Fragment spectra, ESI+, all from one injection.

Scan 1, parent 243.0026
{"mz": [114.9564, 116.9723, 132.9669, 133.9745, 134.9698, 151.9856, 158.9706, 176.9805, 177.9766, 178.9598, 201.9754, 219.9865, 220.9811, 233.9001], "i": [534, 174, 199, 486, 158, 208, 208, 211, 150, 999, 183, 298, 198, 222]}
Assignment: Likely inorganic or metal-containing ion. Eluted at 6.4 min.

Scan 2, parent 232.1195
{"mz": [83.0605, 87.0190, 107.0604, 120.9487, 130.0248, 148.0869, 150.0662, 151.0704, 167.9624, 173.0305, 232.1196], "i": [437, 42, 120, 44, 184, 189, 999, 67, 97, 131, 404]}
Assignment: Likely formula C11H13N5O ([M+H]+, ion C11H14N5O+). Eluted at 6.4 min.
Fragment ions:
- 232.1196 C11H14N5O+ (precursor)
- 150.0662 C7H8N3O+ (loss of C4H6N2)
- 148.0869 C8H10N3+ (loss of C3H4N2O)
- 107.0604 C6H7N2+
- 83.0605 C4H7N2+

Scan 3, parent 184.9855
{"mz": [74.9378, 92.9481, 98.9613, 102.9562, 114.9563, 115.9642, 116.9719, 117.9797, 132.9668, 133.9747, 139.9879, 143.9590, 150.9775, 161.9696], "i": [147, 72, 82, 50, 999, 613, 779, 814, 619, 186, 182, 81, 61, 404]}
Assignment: Likely inorganic or metal-containing ion. Eluted at 6.5 min.

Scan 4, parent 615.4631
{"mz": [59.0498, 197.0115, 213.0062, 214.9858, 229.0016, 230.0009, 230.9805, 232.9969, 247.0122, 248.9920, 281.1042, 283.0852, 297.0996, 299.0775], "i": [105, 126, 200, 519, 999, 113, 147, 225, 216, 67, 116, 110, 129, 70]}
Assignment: No confident formula. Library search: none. Eluted at 6.5 min.

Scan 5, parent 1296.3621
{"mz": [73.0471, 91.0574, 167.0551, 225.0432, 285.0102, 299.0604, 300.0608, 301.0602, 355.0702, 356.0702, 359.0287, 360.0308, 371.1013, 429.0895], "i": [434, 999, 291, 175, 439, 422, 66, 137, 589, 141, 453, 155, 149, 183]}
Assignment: Likely siloxane background ion. Eluted at 6.5 min.

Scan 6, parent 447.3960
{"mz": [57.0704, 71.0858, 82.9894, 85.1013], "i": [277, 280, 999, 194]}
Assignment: Likely formula C26H55O3P ([M+H]+, ion C26H56O3P+). Eluted at 6.5 min.
Fragment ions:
- 85.1013 C6H13+
- 82.9894 H4O3P+
- 71.0858 C5H11+
- 57.0704 C4H9+
Ranked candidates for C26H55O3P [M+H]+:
- ditridecyl hydrogen phosphite, CCCCCCCCCCCCCOP(O)OCCCCCCCCCCCCC, p=0.30
- bis(11-methyldodecyl) hydrogen phosphite, CC(C)CCCCCCCCCCOP(O)OCCCCCCCCCCC(C)C, p=0.07
- octyl bis(3,5,5-trimethylhexyl) phosphite, CCCCCCCCOP(OCCC(C)CC(C)(C)C)OCCC(C)CC(C)(C)C, p=0.04
- decyl dioctyl phosphite, CCCCCCCCCCOP(OCCCCCCCC)OCCCCCCCC, p=0.04
- CC(C)CCCCCCCOP(OCCCCCC(C)C)OCCCCCC(C)C (in silico), p=0.03
- something else, p=0.52

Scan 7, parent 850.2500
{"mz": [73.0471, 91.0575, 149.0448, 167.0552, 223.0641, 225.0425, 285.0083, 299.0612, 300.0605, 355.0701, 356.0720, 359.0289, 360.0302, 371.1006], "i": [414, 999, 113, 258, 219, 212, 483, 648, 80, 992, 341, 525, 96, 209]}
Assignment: Likely siloxane background ion. Eluted at 6.5 min.

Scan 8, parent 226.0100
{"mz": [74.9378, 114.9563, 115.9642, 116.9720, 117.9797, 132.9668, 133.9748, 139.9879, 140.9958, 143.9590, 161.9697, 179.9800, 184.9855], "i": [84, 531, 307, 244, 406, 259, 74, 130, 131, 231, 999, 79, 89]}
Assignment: Likely inorganic or metal-containing ion. Eluted at 6.5 min.

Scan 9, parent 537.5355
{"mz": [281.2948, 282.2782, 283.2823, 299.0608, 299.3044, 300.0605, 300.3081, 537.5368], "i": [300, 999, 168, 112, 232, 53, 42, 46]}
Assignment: [M+H]+ of C34H68N2O2; a weak lead is N-[2-(hexadecanoylamino)ethyl]hexadecanamide, CCCCCCCCCCCCCCCC(=O)NCCNC(=O)CCCCCCCCCCCCCCC or something close to it. Likely class: Fatty Acyls. Eluted at 6.5 min.
Fragment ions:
- 537.5368 C34H69N2O2+ (precursor)
- 299.3044 C18H39N2O+
- 282.2782 C18H36NO+
- 281.2948 C18H37N2+
Ranked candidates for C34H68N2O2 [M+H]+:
- N-[2-(hexadecanoylamino)ethyl]hexadecanamide, CCCCCCCCCCCCCCCC(=O)NCCNC(=O)CCCCCCCCCCCCCCC, p=0.42
- 2-hexyl-N-[2-(2-hexyldecanoylamino)ethyl]decanamide, CCCCCCCCC(CCCCCC)C(=O)NCCNC(=O)C(CCCCCC)CCCCCCCC, p=0.04
- something else, p=0.54

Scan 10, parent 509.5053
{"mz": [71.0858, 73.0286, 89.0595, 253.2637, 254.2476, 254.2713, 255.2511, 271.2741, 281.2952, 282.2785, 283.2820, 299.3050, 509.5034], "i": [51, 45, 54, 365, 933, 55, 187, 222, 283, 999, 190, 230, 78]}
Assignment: Likely N-[2-(tetradecanoylamino)ethyl]hexadecanamide, CCCCCCCCCCCCCCCC(=O)NCCNC(=O)CCCCCCCCCCCCC or a close isomer (C32H64N2O2, [M+H]+). Eluted at 6.6 min.
Fragment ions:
- 509.5034 C32H65N2O2+ (precursor)
- 299.3050 C18H39N2O+
- 282.2785 C18H36NO+
- 281.2952 C18H37N2+
- 271.2741 C16H35N2O+
- 254.2476 C16H32NO+
- 253.2637 C16H33N2+
- 73.0286 C3H5O2+
- 71.0858 C5H11+
Ranked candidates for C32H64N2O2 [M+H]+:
- N-[2-(tetradecanoylamino)ethyl]hexadecanamide, CCCCCCCCCCCCCCCC(=O)NCCNC(=O)CCCCCCCCCCCCC, p=0.78
- something else, p=0.22

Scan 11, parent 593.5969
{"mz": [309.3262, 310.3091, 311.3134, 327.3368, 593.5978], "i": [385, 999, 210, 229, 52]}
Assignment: Likely CCCCCCCCCCCCCCCCCC(=O)NCCNC(=O)CCCCCCCCCCCCCCCCC or a close isomer (C38H76N2O2, [M+H]+). Likely class: Fatty Acyls. Eluted at 6.6 min.
Fragment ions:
- 593.5978 C38H77N2O2+ (precursor)
- 327.3368 C20H43N2O+
- 310.3091 C20H40NO+
- 309.3262 C20H41N2+
Ranked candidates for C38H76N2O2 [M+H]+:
- CCCCCCCCCCCCCCCCCC(=O)NCCNC(=O)CCCCCCCCCCCCCCCCC, p=0.75
- something else, p=0.25

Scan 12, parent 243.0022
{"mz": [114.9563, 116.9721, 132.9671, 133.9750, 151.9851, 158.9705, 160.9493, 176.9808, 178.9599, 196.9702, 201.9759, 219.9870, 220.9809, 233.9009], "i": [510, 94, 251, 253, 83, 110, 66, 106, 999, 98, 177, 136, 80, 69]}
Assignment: Likely inorganic or metal-containing ion. Eluted at 6.6 min.

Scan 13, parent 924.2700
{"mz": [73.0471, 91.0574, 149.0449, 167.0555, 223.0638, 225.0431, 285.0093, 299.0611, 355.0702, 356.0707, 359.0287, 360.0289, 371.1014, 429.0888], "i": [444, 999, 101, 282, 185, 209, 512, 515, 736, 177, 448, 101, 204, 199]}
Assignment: Likely siloxane background ion. Eluted at 6.6 min.

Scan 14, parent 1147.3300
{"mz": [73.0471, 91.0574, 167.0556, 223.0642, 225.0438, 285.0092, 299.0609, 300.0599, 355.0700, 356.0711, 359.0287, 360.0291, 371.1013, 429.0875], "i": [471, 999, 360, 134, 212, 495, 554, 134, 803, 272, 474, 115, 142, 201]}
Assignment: Likely siloxane background ion. Eluted at 6.6 min.

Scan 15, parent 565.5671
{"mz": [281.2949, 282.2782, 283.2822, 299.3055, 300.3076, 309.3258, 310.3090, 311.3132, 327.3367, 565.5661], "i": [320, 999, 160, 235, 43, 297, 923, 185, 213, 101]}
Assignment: Likely N-[2-(hexadecanoylamino)ethyl]octadecanamide, CCCCCCCCCCCCCCCCCC(=O)NCCNC(=O)CCCCCCCCCCCCCCC or a close isomer (C36H72N2O2, [M+H]+). Likely class: Fatty Acyls. Eluted at 6.6 min.
Fragment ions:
- 565.5661 C36H73N2O2+ (precursor)
- 327.3367 C20H43N2O+
- 310.3090 C20H40NO+
- 309.3258 C20H41N2+
- 299.3055 C18H39N2O+
- 282.2782 C18H36NO+
- 281.2949 C18H37N2+
Ranked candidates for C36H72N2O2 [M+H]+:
- N-[2-(hexadecanoylamino)ethyl]octadecanamide, CCCCCCCCCCCCCCCCCC(=O)NCCNC(=O)CCCCCCCCCCCCCCC, p=0.73
- something else, p=0.27

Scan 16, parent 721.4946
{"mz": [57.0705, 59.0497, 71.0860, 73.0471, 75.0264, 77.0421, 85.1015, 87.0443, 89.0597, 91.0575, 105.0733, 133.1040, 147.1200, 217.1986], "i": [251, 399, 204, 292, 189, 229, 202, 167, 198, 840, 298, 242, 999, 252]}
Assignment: No confident formula. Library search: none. Eluted at 6.7 min.

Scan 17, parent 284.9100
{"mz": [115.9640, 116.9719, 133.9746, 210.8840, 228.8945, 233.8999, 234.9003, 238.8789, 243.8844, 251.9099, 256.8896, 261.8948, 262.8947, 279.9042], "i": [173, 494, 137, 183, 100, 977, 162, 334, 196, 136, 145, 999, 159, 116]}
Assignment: Likely inorganic or metal-containing ion. Eluted at 6.7 min.

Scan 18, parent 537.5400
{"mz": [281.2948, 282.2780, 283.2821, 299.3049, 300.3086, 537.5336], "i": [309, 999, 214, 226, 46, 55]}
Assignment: [M+H]+ of C34H68N2O2; a weak lead is N-[2-(hexadecanoylamino)ethyl]hexadecanamide, CCCCCCCCCCCCCCCC(=O)NCCNC(=O)CCCCCCCCCCCCCCC or something close to it. Likely class: Fatty Acyls. Eluted at 6.7 min.
Fragment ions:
- 537.5336 C34H69N2O2+ (precursor)
- 299.3049 C18H39N2O+
- 282.2780 C18H36NO+
- 281.2948 C18H37N2+
Ranked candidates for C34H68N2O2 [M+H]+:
- N-[2-(hexadecanoylamino)ethyl]hexadecanamide, CCCCCCCCCCCCCCCC(=O)NCCNC(=O)CCCCCCCCCCCCCCC, p=0.68
- something else, p=0.32

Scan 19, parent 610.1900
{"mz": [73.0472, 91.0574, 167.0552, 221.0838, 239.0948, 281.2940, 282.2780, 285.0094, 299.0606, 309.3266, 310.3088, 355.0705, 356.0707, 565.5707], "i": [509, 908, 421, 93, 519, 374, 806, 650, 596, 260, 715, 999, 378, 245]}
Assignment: Likely siloxane background ion. Eluted at 6.7 min.

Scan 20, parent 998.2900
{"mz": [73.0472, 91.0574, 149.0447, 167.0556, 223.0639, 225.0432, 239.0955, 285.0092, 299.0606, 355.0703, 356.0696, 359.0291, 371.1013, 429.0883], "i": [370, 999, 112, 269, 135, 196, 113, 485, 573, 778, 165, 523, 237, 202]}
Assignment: Likely siloxane background ion. Eluted at 6.7 min.

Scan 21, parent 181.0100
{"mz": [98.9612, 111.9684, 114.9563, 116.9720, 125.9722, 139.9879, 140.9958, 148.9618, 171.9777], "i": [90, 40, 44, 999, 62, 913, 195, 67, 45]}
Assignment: Likely inorganic or metal-containing ion. Eluted at 6.7 min.

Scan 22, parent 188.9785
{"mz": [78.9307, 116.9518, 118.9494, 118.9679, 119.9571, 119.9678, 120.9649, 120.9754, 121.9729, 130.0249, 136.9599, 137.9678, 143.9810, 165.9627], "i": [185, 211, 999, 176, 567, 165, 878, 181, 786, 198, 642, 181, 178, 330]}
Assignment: Likely inorganic or metal-containing ion. Eluted at 6.7 min.

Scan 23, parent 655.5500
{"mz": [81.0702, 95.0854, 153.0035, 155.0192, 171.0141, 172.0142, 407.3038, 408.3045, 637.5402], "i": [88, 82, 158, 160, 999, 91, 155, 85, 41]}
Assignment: No confident formula. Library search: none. Eluted at 6.8 min.

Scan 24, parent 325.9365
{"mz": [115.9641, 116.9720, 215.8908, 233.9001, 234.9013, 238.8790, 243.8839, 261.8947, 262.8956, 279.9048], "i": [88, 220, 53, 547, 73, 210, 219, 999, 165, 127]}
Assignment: Likely inorganic or metal-containing ion. Eluted at 6.8 min.

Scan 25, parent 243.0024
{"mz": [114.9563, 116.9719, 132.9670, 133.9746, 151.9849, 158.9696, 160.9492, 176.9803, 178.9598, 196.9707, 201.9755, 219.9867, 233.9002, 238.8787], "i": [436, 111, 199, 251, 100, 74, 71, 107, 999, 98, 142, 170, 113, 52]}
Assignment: Likely inorganic or metal-containing ion. Eluted at 6.8 min.

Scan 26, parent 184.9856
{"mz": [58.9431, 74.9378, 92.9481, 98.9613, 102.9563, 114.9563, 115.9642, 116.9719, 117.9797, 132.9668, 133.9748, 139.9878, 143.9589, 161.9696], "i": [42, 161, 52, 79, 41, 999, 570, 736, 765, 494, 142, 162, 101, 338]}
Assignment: Likely inorganic or metal-containing ion. Eluted at 6.8 min.

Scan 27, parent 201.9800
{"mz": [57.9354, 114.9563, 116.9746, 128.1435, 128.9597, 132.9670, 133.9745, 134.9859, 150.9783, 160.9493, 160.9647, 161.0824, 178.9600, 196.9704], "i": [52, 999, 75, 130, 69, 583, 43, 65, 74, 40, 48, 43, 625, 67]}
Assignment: Likely inorganic or metal-containing ion. Eluted at 6.8 min.

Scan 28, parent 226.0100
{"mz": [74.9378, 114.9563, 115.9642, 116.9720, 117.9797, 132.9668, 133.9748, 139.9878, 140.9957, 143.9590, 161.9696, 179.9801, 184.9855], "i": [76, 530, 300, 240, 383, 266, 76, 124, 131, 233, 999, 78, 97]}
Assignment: Likely inorganic or metal-containing ion. Eluted at 6.9 min.

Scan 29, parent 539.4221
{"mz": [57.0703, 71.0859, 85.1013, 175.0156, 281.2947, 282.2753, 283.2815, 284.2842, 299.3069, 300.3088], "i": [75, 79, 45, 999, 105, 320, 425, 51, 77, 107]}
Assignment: No confident formula. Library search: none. Eluted at 6.9 min.

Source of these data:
MS platform: Q Exactive
Preparation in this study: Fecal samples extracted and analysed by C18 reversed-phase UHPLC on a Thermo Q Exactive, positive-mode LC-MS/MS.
Run type: standard
Material: standard mix
Title: ONR MouseStudy
Keywords: Sleep Disruption
